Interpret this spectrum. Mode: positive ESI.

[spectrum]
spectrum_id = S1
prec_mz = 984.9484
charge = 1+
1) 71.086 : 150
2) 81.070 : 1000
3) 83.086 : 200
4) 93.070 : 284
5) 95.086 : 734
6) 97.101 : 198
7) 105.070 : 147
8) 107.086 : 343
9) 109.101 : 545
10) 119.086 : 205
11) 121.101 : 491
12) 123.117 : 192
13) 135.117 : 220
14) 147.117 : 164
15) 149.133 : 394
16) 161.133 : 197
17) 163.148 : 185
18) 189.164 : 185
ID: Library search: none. No confident formula. By mass alone: 163.148 C12H19+, 161.133 C12H17+, 149.133 C11H17+, 147.117 C11H15+, 135.117 C10H15+, 123.117 C9H15+, 119.086 C9H11+, 109.101 C8H13+, 107.086 C8H11+, 105.070 C8H9+, 97.101 C7H13+, 95.086 C7H11+, 93.070 C7H9+, 83.086 C6H11+, 81.070 C6H9+, 71.086 C5H11+. Retention time: 728 s. CE 30.

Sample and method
Organism or sample type: Arabidopsis thaliana
Mass spectrometer: Thermo Q Exactive HF hybrid Orbitrap
Material: plant tissue
Method: lipidomics, CSH C18, positive mode
Dataset: Arabidopsis Nit1 knockout metabolomics
